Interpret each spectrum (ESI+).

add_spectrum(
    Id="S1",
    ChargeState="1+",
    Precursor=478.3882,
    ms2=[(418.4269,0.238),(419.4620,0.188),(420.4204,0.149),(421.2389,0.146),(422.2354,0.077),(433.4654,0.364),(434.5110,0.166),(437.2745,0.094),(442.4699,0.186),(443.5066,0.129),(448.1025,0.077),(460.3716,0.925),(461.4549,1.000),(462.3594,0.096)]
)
Tentative composition C29H52NO4+. Some main peaks are unassigned, so the spectrum may be mixed. Retention 4530 s.

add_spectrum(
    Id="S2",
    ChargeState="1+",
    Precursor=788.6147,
    ms2=[(184.0374,1.000,"C4H11NO5P+"),(185.1074,0.055),(552.7657,0.024),(729.7015,0.022),(770.7494,0.112),(771.6924,0.043)]
)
A weak lead: PC 36:1, C44H86NO8P, [M+H]+. This scan alone may not settle the call. Confidence 0.67. Retention 4534 s.

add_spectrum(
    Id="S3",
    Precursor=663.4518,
    ms2=[(439.2032,0.051,"C26H32O4P+"),(495.2657,0.751,"C30H40O4P+"),(551.3289,1.000,"C34H48O4P+"),(607.3909,0.494,"C38H56O4P+ loss of C4H8"),(663.4552,0.080,"precursor")]
)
Likely Tris(2,4-di-tert-butylphenyl)phosphate, CC(C)(C)c1ccc(OP(=O)(Oc2ccc(C(C)(C)C)cc2C(C)(C)C)Oc2ccc(C(C)(C)C)cc2C(C)(C)C)c(C(C)(C)C)c1 (C42H63O4P, [M+H]+). Likely class: Organic phosphoric acids and derivatives. Confidence 0.80. Retention 4574 s.
Structure candidates for C42H63O4P [M+H]+, most likely first: Tris(2,4-di-tert-butylphenyl)phosphate, CC(C)(C)c1ccc(OP(=O)(Oc2ccc(C(C)(C)C)cc2C(C)(C)C)Oc2ccc(C(C)(C)C)cc2C(C)(C)C)c(C(C)(C)C)c1 0.80 | tris(3,5-ditert-butylphenyl) phosphate, CC(C)(C)c1cc(OP(=O)(Oc2cc(C(C)(C)C)cc(C(C)(C)C)c2)Oc2cc(C(C)(C)C)cc(C(C)(C)C)c2)cc(C(C)(C)C)c1 0.04 | other 0.16

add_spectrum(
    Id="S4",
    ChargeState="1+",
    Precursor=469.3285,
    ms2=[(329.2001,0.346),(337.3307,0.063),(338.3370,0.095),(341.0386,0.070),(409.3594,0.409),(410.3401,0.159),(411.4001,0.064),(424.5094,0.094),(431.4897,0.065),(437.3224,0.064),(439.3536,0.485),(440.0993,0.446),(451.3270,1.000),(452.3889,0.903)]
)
Tentative composition C28H46NaO4+. This scan alone may not settle the call. Some main peaks are unassigned, so the spectrum may be mixed. Retention 4598 s.

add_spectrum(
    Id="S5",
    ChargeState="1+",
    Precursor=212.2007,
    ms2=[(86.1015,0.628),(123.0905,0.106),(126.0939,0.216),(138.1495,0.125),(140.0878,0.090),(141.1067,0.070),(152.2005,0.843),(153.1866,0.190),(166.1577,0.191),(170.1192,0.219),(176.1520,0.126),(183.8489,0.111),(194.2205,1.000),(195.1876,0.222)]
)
Tentative composition C13H26NO+. Some main peaks are unassigned, so the spectrum may be mixed. Retention 4616 s.

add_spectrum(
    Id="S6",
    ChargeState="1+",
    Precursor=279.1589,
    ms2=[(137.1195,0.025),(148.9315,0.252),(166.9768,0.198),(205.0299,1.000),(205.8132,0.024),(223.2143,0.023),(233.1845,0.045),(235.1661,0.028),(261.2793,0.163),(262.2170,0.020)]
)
The ion is C16H23O4+. This scan alone may not settle the call. Some main peaks are unassigned, so the spectrum may be mixed. Retention 4615 s.

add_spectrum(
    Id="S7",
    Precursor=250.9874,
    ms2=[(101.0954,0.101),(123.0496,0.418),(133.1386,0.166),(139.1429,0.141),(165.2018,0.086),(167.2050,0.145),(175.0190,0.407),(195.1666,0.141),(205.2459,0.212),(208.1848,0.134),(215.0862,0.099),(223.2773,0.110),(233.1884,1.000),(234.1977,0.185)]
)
Reads as inorganic or metal-containing ion. This scan alone may not settle the call. Confidence 0.78. Retention 4614 s.

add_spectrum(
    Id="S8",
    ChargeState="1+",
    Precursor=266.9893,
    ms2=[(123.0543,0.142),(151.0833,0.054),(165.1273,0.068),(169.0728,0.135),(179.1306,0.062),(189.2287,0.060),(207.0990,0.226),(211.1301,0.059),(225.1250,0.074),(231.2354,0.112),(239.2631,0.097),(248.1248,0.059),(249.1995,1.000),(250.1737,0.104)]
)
Reads as inorganic or metal-containing ion. This scan alone may not settle the call. Confidence 0.78. Retention 4603 s.

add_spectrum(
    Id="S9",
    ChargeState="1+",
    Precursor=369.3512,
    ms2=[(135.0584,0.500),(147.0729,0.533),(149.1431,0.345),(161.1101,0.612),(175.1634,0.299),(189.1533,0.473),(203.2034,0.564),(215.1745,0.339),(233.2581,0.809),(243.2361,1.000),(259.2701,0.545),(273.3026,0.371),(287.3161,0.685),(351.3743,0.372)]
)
The ion is C27H45+. This scan alone may not settle the call. Some main peaks are unassigned, so the spectrum may be mixed. Retention 4560 s.

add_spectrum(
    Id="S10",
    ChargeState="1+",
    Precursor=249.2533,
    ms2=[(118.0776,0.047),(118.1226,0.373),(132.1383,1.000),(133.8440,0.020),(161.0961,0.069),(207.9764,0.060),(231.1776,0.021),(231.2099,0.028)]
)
By mass alone: 132.1383 C7H18NO+, 118.1226 C6H16NO+. No formula scored well. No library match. Retention 4572 s.

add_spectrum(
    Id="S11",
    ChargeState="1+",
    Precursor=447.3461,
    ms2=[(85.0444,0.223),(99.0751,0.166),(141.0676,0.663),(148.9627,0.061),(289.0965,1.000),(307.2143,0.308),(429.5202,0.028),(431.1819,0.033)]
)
Tentative composition C28H47O4+. This scan alone may not settle the call. Some main peaks are unassigned, so the spectrum may be mixed. Retention 4569 s.

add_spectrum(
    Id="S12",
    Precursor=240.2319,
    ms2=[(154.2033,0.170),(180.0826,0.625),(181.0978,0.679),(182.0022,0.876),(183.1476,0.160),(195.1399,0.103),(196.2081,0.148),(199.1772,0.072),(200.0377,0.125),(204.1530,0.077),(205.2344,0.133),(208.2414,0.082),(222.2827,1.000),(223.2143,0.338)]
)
Tentative composition C15H30NO+. This scan alone may not settle the call. Some main peaks are unassigned, so the spectrum may be mixed. Retention 4561 s.

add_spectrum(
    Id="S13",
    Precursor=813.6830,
    ms2=[(183.9920,1.000,"C7H5O4P+•"),(753.7389,0.029),(754.6996,0.036),(795.2116,0.031),(795.9338,0.273)]
)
Ion C47H94N2O6P+, likely [M+H]+ of C47H93N2O6P; structure open. Likely class: Sphingolipids. This scan alone may not settle the call. Confidence 0.77. Retention 4536 s.

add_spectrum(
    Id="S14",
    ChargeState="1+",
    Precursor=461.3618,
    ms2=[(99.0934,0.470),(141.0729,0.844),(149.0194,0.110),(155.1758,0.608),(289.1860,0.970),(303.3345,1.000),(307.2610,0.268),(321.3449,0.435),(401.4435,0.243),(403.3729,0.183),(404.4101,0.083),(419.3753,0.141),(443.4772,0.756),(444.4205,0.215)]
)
Tentative composition C29H49O4+. This scan alone may not settle the call. Some main peaks are unassigned, so the spectrum may be mixed. Retention 4578 s.

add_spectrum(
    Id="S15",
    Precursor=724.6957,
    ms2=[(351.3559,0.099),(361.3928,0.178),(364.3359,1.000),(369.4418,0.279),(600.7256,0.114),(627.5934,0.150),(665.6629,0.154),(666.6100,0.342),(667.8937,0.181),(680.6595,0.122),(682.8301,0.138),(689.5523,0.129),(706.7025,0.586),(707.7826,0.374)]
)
Tentative composition C49H90NO2+. This scan alone may not settle the call. Some main peaks are unassigned, so the spectrum may be mixed. Retention 4516 s.

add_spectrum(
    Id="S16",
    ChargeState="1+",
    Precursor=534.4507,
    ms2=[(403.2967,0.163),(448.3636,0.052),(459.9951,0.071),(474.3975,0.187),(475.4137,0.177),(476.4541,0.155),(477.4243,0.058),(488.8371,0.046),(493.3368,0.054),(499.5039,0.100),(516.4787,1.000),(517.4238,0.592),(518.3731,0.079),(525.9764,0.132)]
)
Tentative composition C33H60NO4+. Retention 4555 s.

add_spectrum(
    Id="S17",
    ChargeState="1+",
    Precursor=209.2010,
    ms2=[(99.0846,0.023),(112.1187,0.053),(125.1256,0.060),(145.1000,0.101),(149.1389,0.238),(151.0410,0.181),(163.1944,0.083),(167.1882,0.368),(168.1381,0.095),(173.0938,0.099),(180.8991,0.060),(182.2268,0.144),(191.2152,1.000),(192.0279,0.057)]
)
The ion is C13H25N2+. This scan alone may not settle the call. Some main peaks are unassigned, so the spectrum may be mixed. Retention 4624 s.

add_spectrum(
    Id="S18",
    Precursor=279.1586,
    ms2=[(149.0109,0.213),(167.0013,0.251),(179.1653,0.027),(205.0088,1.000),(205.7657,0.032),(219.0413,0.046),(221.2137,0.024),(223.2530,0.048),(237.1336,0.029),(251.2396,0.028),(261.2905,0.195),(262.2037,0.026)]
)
The ion is C16H23O4+. This scan alone may not settle the call. Some main peaks are unassigned, so the spectrum may be mixed. Retention 4553 s.

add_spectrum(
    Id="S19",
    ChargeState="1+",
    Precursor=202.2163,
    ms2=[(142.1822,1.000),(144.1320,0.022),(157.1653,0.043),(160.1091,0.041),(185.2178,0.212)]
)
Tentative composition C12H28NO+. Some main peaks are unassigned, so the spectrum may be mixed. Retention 4593 s.

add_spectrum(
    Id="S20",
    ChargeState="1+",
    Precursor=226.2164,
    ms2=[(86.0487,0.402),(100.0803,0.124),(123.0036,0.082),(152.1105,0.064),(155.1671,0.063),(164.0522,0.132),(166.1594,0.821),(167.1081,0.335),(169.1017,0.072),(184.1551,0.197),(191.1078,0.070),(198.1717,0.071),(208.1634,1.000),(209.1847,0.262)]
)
Tentative composition C14H28NO+. Some main peaks are unassigned, so the spectrum may be mixed. Retention 4571 s.

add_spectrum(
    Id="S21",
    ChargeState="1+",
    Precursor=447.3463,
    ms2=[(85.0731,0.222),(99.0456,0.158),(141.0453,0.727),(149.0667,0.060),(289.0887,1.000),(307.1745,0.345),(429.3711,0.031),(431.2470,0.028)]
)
Tentative composition C28H47O4+. This ion alone may not settle the call. Some main peaks are unassigned, so the spectrum may be mixed. Retention 4630 s.

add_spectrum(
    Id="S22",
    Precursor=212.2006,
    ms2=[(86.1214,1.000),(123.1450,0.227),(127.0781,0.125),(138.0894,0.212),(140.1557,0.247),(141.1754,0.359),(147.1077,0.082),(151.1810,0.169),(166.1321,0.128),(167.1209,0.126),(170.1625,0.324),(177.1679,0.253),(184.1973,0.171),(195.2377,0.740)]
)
Tentative composition C13H26NO+. Some main peaks are unassigned, so the spectrum may be mixed. Retention 4551 s.

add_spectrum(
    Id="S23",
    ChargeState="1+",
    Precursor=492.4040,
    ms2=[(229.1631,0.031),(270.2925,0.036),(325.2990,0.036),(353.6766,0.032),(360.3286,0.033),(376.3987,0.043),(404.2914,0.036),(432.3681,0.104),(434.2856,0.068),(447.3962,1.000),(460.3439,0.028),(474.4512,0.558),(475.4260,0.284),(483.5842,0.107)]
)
Tentative composition C30H54NO4+. This scan alone may not settle the call. Some main peaks are unassigned, so the spectrum may be mixed. Retention 4514 s.

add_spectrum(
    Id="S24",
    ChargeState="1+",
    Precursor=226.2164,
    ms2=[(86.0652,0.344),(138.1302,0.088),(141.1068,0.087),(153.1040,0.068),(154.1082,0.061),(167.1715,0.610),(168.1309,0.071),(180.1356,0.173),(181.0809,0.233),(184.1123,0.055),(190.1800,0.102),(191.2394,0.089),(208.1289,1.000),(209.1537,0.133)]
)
The ion is C14H28NO+. This scan alone may not settle the call. Some main peaks are unassigned, so the spectrum may be mixed. Retention 4633 s.

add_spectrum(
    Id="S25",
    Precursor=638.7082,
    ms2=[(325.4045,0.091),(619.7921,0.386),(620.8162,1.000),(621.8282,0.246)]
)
Reads as inorganic or metal-containing ion. Confidence 0.65. Retention 4524 s.

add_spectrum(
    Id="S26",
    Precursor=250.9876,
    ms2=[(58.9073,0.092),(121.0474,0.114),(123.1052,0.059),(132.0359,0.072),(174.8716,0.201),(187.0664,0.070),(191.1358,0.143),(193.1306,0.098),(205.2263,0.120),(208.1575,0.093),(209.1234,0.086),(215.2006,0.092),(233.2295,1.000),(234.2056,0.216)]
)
Reads as inorganic or metal-containing ion. This scan alone may not settle the call. Confidence 0.78. Retention 4552 s.

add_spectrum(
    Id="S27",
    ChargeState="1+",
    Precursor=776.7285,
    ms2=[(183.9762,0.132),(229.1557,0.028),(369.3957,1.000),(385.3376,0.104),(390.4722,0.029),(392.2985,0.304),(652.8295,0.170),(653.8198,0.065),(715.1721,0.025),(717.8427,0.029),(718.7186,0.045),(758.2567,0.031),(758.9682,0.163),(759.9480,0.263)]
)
Tentative composition C53H94NO2+. This scan alone may not settle the call. Retention 4518 s.

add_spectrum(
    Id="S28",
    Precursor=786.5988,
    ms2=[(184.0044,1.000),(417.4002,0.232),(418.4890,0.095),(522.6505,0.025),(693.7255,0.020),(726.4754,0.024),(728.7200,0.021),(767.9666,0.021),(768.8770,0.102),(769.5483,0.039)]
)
Tentative composition C44H85NO8P+. Retention 4625 s.

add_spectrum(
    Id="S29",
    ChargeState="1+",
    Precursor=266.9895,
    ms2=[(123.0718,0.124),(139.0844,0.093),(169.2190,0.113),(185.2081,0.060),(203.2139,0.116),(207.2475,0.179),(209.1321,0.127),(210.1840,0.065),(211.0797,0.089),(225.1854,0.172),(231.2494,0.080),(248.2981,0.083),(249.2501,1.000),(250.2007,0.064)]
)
Reads as inorganic or metal-containing ion. This scan alone may not settle the call. Confidence 0.78. Retention 4542 s.

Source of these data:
Source: Homo sapiens
MS platform: LTQ Orbitrap Velos
Time: 24 h
Method: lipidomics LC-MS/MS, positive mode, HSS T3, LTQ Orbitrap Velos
Treatment: icMERS-CoV infection
Material: primary lung fibroblasts
Data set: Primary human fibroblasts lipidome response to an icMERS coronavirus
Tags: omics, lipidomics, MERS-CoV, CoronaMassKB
